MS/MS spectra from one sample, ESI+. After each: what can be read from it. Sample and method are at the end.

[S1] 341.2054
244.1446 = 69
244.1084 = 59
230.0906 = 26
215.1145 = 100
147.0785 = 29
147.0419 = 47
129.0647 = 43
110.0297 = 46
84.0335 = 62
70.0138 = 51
No confident formula. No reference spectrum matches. Retention time: 0.5 min.

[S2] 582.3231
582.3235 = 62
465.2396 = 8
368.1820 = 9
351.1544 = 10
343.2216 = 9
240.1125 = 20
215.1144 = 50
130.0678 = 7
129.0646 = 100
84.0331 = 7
Formula candidates: C29H48N3O7S+ (95% of fragment height). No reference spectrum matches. Retention time: 1.1 min.

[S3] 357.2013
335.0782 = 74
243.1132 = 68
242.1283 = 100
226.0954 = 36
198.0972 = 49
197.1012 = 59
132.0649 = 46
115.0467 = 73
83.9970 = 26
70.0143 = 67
By mass alone: 132.0649 C5H10NO3+. No confident formula. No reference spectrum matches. Retention time: 1.9 min.

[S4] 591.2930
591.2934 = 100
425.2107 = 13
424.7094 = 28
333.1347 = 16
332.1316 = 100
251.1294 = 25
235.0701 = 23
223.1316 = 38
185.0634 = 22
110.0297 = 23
No confident formula. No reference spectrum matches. Retention time: 2.3 min.

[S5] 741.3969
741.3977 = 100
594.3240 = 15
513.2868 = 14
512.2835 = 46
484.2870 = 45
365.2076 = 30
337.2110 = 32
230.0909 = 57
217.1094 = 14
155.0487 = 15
Formula candidates: C32H61N4O13S+ (100% of fragment height). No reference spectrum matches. Retention time: 3.1 min.

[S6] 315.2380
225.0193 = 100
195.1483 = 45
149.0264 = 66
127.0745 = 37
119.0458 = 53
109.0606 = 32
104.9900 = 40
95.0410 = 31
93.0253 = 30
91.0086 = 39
No confident formula. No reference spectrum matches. Retention time: 4.8 min.

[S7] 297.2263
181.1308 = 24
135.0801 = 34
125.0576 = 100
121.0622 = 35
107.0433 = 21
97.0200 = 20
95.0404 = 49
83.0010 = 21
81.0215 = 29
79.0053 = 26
No confident formula. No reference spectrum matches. Retention time: 5.4 min.

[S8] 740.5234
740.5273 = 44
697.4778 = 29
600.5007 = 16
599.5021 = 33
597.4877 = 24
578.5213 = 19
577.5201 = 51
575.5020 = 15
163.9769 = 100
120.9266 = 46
Best ion formula, uncertain: C39H76NNaO8P+. Class: Glycerophospholipids. Estimated probability 0.80. Retention time: 5.8 min.
Assigned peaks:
- 740.5273 C39H76NNaO8P+ precursor
- 697.4778 C37H71NaO8P+ loss of C2H5N
- 599.5021 C37H68NaO4+

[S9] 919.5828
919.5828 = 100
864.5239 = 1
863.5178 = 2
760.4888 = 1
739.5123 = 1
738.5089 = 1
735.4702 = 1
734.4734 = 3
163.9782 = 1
Precursor loses C4H8 to 863.5178, C6H12O6 to 739.5123. No confident formula. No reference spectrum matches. Retention time: 7.3 min.

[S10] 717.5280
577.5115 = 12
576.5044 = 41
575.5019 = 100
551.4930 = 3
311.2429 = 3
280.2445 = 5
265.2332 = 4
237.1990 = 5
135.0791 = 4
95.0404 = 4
Composition C39H75NO8P+; not identified further. The selected precursor is its M+1 isotope peak. Estimated probability 0.97. Retention time: 9.3 min.

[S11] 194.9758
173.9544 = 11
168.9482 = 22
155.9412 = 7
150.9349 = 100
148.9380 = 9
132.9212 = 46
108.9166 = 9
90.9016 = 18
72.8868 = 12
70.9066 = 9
Likely inorganic or metal-containing ion. Estimated probability 0.80. Retention time: 9.7 min.

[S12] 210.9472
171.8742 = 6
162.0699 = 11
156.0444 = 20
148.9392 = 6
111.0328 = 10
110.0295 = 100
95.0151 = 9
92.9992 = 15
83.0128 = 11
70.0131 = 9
Likely inorganic or metal-containing ion. This scan alone may not settle the call. Estimated probability 0.77. Retention time: 9.9 min.

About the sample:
Source: Pseudomonas fluorescens
Mass spectrometer: impact HD
Strain: DSM 106121
Extract: methanol
Medium: DSMZ medium 535
Setting: growth temperature 30 C
Title: Untargeted LC-MS/MS bacterial exometabolome
